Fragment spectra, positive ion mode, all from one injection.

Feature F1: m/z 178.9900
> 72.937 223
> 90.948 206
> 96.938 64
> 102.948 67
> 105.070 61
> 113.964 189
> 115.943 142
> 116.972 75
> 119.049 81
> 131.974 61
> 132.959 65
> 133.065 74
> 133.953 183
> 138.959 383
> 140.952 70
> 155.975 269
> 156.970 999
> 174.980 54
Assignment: Likely inorganic or metal-containing ion. Estimated probability 0.80. Observed at 618 s.

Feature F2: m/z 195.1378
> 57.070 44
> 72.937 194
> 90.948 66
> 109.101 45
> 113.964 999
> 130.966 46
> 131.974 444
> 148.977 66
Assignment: C12H19O2+; most likely C12H18O2 as [M+H]+. No structure assigned. Much of the strong signal is not assigned to this ion. Observed at 619 s.

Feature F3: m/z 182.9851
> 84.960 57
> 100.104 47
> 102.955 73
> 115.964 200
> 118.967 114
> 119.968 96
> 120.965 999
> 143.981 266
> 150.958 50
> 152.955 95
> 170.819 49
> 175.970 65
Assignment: Likely inorganic or metal-containing ion. Estimated probability 0.80. Observed at 620 s.

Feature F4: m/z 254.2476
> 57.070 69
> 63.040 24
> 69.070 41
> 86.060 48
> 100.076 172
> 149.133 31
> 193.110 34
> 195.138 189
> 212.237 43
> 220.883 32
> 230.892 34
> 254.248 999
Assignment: Mass differences fit C2H2O to 212.237. Best ion formula, uncertain: C16H32NO+. This scan alone may not settle the call. Estimated probability 0.79. Observed at 620 s.

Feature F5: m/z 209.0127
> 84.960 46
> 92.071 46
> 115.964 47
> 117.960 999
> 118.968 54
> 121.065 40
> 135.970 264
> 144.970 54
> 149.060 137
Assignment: Likely inorganic or metal-containing ion. Estimated probability 0.80. Observed at 621 s.

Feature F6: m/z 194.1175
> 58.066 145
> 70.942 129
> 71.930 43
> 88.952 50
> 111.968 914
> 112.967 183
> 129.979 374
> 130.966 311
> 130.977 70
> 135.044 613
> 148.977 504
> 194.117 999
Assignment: Mass differences fit C3H9N to 135.044. C11H16NO2+; most likely C11H16NO2 as [M]+. No structure assigned. Much of the strong signal is not assigned to this ion. Observed at 621 s.

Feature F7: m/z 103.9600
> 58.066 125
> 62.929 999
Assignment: Likely inorganic or metal-containing ion. Estimated probability 0.80. Observed at 622 s.

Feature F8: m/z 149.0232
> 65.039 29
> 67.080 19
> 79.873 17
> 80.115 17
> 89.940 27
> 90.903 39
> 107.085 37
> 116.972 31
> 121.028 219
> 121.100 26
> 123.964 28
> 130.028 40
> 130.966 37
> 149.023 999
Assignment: Mass differences fit CO to 121.028. The ion is C8H5O3+. Observed at 623 s.

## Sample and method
Acquired on: Q Exactive
Run type: blank
Method: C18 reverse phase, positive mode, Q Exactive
Dataset: ONR Primary - Stool
Tags: sleep, GNPS, ONR, Stool, Metabolomics
